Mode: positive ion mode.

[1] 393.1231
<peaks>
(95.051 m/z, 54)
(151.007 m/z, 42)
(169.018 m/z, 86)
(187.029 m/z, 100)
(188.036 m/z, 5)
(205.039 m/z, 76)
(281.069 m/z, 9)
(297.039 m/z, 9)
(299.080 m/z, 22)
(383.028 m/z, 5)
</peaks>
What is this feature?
Best ion formula, uncertain: C17H21N4O5S+. A better scan would help confirm this. Retention time: 214 s.
Annotated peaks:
- 95.051 C6H7O+
- 187.029 C5H7N4O2S+
- 188.036 C10H6NO3+
- 205.039 C10H7NO4+•
- 281.069 C14H9N4O3+
- 299.080 C14H11N4O4+ (C3H10OS lost)

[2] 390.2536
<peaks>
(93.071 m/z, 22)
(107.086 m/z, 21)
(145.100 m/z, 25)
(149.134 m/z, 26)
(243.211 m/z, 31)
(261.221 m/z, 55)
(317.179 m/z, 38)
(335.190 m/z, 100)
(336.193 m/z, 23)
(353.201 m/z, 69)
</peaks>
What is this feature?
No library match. No formula scored well. By mass alone: 107.086 C8H11+. Retention time: 401 s.

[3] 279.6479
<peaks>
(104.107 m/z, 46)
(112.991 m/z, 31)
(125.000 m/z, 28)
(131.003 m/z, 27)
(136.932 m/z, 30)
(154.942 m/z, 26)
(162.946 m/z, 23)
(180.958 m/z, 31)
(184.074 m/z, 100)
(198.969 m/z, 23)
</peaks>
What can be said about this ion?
Reads as inorganic or metal-containing ion. A better scan would help confirm this. Retention time: 410 s.

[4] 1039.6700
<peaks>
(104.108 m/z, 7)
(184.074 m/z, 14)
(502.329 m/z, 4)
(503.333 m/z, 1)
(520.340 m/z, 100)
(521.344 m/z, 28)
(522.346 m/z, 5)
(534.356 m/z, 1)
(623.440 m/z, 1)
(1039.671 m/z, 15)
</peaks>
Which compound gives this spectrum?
Best ion formula, uncertain: C52H101N2O14P2+. A better scan would help confirm this. Much of the strong signal is not assigned to this ion. Retention time: 410 s.

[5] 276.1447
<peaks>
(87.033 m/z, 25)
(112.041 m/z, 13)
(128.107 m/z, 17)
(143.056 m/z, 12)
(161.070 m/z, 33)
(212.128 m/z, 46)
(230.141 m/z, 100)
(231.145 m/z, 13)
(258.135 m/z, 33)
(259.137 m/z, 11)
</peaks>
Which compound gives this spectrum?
The ion is C12H22NO6+. A better scan would help confirm this. Retention time: 24 s.
Annotated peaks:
- 112.041 C5H6NO2+
- 128.107 C7H14NO+
- 230.141 C11H20NO4+ (CH2O2 lost)
- 258.135 C12H20NO5+ (H2O lost)

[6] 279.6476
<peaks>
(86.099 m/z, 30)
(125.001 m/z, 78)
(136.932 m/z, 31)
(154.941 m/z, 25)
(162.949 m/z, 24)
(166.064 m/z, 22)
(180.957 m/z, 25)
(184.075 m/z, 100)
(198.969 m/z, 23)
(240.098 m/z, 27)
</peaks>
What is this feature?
Reads as inorganic or metal-containing ion. A better scan would help confirm this. Retention time: 404 s.

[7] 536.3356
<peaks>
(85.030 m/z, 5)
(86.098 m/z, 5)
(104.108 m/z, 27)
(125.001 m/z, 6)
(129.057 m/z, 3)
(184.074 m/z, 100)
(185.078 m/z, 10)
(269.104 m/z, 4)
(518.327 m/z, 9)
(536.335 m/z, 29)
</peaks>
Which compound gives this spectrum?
Probably PC 18:1, C26H50NO8P, as [M+H]+. Retention time: 366 s.
Annotated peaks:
- 86.098 C5H12N+
- 104.108 C5H14NO+
- 125.001 C2H6O4P+
- 184.074 C5H15NO4P+
- 518.327 C26H49NO7P+ (H2O lost)
- 536.335 precursor

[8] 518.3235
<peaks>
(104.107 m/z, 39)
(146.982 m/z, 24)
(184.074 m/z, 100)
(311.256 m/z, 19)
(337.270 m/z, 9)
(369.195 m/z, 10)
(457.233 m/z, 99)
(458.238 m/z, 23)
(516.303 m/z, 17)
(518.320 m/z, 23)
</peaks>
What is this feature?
C26H49NO7P+; most likely C26H48NO7P as [M+H]+. No structure assigned. Retention time: 396 s.

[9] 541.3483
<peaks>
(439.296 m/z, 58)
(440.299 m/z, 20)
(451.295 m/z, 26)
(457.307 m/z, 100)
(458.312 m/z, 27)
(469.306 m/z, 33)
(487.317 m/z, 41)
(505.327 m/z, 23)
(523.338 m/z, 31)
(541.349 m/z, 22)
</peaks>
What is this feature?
C28H49N2O8+; most likely C28H48N2O8 as [M+H]+. No structure assigned. Retention time: 313 s.
Annotated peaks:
- 439.296 C27H39N2O3+
- 451.295 C25H41NO6+•
- 457.307 C27H41N2O4+ (CH8O4 lost)
- 469.306 C25H43NO7+•
- 487.317 C25H45NO8+•
- 523.338 C28H47N2O7+ (H2O lost)
- 541.349 precursor

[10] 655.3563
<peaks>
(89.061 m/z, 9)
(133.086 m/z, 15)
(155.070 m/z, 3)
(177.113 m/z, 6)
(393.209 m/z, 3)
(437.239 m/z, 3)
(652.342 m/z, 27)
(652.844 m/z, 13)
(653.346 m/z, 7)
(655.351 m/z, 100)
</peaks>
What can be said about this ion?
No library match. No formula scored well. By mass alone: 133.086 C6H13O3+. Often a marker: 133.086 (polyethylene glycol unit); isomers are possible. Retention time: 264 s.

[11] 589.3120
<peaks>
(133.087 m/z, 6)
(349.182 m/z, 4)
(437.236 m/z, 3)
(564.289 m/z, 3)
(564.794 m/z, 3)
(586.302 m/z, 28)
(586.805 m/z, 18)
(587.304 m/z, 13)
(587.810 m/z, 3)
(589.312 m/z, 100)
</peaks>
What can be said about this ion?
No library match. No formula scored well. By mass alone: 133.087 C6H13O3+. Often a marker: 133.087 (polyethylene glycol unit); isomers are possible. Retention time: 254 s.

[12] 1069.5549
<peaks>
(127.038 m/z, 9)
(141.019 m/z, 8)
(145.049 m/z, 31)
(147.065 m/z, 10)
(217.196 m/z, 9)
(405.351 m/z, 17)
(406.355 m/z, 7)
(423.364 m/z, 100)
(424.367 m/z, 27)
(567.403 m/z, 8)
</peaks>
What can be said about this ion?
Likely Soyasaponin bg, CC1=C(O)C(=O)CC(OC2CC(C)(C)CC3C4=CCC5C6(C)CCC(OC7OC(C(=O)O)C(O)C(O)C7OC7OC(CO)C(O)C(O)C7OC7OC(C)C(O)C(O)C7O)C(C)(CO)C6CCC5(C)C4(C)CCC23C)O1 or a close isomer (C54H84O21, [M+H]+). A better scan would help confirm this. Retention time: 367 s.
Annotated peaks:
- 141.019 C6H5O4+
- 217.196 C16H25+
- 423.364 C30H47O+
Possible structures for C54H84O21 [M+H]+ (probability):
- Soyasaponin bg, CC1=C(O)C(=O)CC(OC2CC(C)(C)CC3C4=CCC5C6(C)CCC(OC7OC(C(=O)O)C(O)C(O)C7OC7OC(CO)C(O)C(O)C7OC7OC(C)C(O)C(O)C7O)C(C)(CO)C6CCC5(C)C4(C)CCC23C)O1 79%
- other 21%

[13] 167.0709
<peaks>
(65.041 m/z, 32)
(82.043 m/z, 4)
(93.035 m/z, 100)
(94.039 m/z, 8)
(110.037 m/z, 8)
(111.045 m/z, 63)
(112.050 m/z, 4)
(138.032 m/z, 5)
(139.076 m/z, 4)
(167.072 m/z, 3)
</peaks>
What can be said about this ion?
Best ion formula, uncertain: C9H11O3+. May be an in-source fragment. Much of the strong signal is not assigned to this ion. Retention time: 229 s.

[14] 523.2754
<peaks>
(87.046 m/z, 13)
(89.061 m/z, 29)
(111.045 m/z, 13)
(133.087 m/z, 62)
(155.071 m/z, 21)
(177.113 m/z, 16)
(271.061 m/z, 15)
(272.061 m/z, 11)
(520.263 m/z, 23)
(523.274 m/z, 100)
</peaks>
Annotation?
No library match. No formula scored well. By mass alone: 155.071 C8H11O3+, 133.087 C6H13O3+, 111.045 C6H7O2+. Often a marker: 133.087 (polyethylene glycol unit); isomers are possible. Retention time: 251 s.

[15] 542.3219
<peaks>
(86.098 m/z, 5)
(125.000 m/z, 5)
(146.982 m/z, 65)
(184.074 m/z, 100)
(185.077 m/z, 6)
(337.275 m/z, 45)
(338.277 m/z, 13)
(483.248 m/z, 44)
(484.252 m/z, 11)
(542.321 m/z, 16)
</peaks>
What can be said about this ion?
Best ion formula, uncertain: C26H50NNaO7P+. Class: Glycerophospholipids. Retention time: 404 s.
Annotated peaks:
- 86.098 C5H12N+
- 146.982 C2H5NaO4P+

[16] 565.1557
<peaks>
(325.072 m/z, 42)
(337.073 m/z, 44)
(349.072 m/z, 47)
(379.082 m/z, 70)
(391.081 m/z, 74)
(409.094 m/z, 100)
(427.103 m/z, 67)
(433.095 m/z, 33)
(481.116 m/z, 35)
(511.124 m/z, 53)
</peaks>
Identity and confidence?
The ion is C26H29O14+. Retention time: 214 s.

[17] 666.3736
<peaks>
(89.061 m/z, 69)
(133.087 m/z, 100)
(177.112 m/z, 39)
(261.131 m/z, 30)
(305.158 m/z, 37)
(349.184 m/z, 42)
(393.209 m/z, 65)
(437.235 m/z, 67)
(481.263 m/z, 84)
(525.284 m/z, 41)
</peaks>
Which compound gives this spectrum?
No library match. No formula scored well. By mass alone: 133.087 C6H13O3+. Often a marker: 133.087 (polyethylene glycol unit); isomers are possible. Retention time: 266 s.

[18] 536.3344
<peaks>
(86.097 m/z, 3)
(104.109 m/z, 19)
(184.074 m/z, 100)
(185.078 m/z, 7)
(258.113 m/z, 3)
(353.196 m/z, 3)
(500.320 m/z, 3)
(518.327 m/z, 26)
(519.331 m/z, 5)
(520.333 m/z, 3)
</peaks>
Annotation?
C26H51NO8P+; most likely C26H50NO8P as [M+H]+. No structure assigned. Class: Glycerophospholipids. Retention time: 349 s.
Annotated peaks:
- 184.074 C5H15NO4P+
- 518.327 C26H49NO7P+ (H2O lost)

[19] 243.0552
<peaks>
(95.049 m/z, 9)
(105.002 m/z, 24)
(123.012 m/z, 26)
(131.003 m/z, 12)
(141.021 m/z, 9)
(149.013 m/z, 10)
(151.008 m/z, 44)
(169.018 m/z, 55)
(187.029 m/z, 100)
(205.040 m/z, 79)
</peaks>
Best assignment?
Reads as calcium adduct ion (CaC9H15O5+). Retention time: 223 s.

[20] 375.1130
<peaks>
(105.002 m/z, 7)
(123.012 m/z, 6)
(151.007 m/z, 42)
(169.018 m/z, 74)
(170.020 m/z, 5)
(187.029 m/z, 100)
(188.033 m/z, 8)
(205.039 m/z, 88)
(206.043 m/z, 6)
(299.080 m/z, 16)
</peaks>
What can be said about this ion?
Best ion formula, uncertain: C17H19N4O4S+. This ion alone may not settle the call. Retention time: 219 s.
Annotated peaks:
- 105.002 C3H5O2S+
- 123.012 C3H7O3S+
- 151.007 C4H7O4S+
- 169.018 C5H5N4OS+
- 187.029 C5H7N4O2S+
- 299.080 C14H11N4O4+ (C3H8S lost)

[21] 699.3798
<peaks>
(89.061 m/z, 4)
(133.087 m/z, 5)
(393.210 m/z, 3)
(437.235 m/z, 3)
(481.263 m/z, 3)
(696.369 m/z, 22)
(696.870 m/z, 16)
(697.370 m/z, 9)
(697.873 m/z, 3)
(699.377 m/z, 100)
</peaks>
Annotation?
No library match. No formula scored well. By mass alone: 133.087 C6H13O3+, 89.061 C4H9O2+. Often a marker: 133.087 (polyethylene glycol unit), 89.061 (polyethylene glycol unit); isomers are possible. Retention time: 268 s.

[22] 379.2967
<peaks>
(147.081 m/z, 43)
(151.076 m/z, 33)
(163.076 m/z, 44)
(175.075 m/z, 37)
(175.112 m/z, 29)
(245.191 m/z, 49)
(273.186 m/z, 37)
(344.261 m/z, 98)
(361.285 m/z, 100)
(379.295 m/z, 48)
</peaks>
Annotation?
Best ion formula, uncertain: C22H39N2O3+. Retention time: 323 s.
Annotated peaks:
- 147.081 C10H11O+
- 151.076 C9H11O2+
- 163.076 C10H11O2+
- 245.191 C17H25O+
- 344.261 C22H34NO2+ (H2O + NH3 lost)
- 361.285 C22H37N2O2+ (H2O lost)
- 379.295 precursor

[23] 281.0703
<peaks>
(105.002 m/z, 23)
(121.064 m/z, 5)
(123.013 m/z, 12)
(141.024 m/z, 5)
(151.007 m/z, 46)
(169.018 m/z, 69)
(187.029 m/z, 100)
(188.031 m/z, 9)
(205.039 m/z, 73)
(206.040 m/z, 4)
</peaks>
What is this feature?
Reads as calcium adduct ion (CaC12H17O5+). Retention time: 213 s.

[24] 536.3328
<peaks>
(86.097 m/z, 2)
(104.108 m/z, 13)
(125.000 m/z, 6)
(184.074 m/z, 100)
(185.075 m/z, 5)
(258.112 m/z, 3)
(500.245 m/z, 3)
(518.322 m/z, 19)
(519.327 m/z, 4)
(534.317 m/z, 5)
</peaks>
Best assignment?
C26H51NO8P+; most likely C26H50NO8P as [M+H]+. No structure assigned. Class: Glycerophospholipids. Retention time: 345 s.
Annotated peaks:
- 104.108 C5H14NO+
- 125.000 C2H6O4P+
- 184.074 C5H15NO4P+

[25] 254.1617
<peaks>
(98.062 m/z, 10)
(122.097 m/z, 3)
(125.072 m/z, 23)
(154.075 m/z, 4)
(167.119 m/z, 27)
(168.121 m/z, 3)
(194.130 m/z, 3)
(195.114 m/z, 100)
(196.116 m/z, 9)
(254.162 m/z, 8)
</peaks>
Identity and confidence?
Tentatively Verpacamide A, NC(N)=NCCCC1NC(=O)C2CCCN2C1=O or a related isomer (C11H19N5O2, [M+H]+). Class: Carboxylic acids and derivatives. Retention time: 25 s.
Annotated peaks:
- 125.072 C6H9N2O+
- 167.119 C9H15N2O+ (C2H5N3O lost)
- 195.114 C10H15N2O2+ (CH5N3 lost)
- 254.162 precursor
Possible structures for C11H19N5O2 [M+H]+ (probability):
- Verpacamide A, NC(N)=NCCCC1NC(=O)C2CCCN2C1=O 68%
- other 32%

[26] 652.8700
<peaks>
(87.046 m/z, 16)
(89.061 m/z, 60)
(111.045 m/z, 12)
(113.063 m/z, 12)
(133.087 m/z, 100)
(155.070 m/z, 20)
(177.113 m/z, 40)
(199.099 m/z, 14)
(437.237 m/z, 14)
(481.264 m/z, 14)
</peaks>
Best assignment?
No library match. No formula scored well. By mass alone: 133.087 C6H13O3+, 111.045 C6H7O2+. Often a marker: 133.087 (polyethylene glycol unit); isomers are possible. Retention time: 265 s.

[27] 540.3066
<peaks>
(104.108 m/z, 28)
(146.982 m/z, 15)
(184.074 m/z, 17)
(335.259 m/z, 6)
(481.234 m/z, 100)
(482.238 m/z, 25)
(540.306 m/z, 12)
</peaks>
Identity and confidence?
C26H48NNaO7P+; most likely C26H48NO7P as [M+Na]+. No structure assigned. Class: Glycerophospholipids. Retention time: 393 s.
Annotated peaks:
- 104.108 C5H14NO+
- 146.982 C2H5NaO4P+
- 335.259 C21H35O3+
- 481.234 C23H39NaO7P+ (C3H9N lost)
- 540.306 precursor

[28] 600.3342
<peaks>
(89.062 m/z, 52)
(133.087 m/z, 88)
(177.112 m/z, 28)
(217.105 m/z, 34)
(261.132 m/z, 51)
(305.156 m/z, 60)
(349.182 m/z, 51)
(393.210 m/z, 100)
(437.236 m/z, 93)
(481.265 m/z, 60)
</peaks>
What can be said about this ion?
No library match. No formula scored well. By mass alone: 133.087 C6H13O3+. Often a marker: 133.087 (polyethylene glycol unit); isomers are possible. Retention time: 259 s.

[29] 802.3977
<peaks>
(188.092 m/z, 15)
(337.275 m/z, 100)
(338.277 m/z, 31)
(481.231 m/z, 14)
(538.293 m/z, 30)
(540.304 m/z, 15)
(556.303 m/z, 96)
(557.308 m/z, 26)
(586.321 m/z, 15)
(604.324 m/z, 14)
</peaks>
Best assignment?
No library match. No formula scored well. Retention time: 389 s.

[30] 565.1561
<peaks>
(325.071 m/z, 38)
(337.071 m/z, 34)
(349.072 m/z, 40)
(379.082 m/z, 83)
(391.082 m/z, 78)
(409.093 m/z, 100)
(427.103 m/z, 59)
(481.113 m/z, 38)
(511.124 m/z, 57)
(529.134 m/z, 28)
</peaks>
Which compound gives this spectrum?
The ion is C26H29O14+. A better scan would help confirm this. Retention time: 213 s.

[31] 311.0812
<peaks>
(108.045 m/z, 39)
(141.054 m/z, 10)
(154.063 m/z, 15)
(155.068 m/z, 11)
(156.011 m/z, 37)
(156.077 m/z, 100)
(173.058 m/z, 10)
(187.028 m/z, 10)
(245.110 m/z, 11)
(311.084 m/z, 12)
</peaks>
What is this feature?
Likely Sulfadimethoxine, COc1cc(NS(=O)(=O)c2ccc(N)cc2)nc(OC)n1 (C12H14N4O4S, [M+H]+). Retention time: 263 s.
Annotated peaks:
- 108.045 C6H6NO+
- 141.054 C5H7N3O2+•
- 154.063 C6H8N3O2+
- 156.011 C6H6NO2S+
- 156.077 C6H10N3O2+
- 311.084 precursor
Possible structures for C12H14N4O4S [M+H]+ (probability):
- Sulfadimethoxine, COc1cc(NS(=O)(=O)c2ccc(N)cc2)nc(OC)n1 77%
- sulphamoprine, COc1cc(OC)nc(NS(=O)(=O)c2ccc(N)cc2)n1 9%
- Sulfadoxine, COc1ncnc(NS(=O)(=O)c2ccc(N)cc2)c1OC 5%
- other 9%

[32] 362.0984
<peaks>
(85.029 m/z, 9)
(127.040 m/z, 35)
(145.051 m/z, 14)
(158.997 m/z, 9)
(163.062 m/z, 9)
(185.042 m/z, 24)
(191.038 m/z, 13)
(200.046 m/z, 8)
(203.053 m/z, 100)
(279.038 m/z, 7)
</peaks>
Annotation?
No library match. No formula scored well. By mass alone: 127.040 C6H7O3+, 85.029 C4H5O2+. Retention time: 26 s.

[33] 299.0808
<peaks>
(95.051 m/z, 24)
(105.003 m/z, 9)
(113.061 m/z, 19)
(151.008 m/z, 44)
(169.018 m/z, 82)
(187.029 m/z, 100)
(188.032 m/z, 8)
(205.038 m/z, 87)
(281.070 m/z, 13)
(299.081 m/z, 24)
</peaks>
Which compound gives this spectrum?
Reads as calcium adduct ion (CaC12H19O6+). Retention time: 214 s.

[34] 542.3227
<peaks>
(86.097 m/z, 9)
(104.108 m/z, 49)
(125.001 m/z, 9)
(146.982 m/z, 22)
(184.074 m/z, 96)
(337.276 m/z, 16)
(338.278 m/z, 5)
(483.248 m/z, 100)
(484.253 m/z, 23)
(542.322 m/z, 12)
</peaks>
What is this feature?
The ion is C26H50NNaO7P+. Class: Glycerophospholipids. Retention time: 411 s.
Annotated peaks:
- 86.097 C5H12N+
- 104.108 C5H14NO+
- 146.982 C2H5NaO4P+
- 337.276 C21H37O3+

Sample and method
Source given for the study: food metagenome
Mass spectrometer: maXis
Study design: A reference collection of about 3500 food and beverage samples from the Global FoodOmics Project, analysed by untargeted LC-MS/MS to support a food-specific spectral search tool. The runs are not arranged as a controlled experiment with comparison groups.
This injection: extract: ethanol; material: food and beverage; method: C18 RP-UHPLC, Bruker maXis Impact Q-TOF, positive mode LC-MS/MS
Data set: Global Foodomics dataset 3500
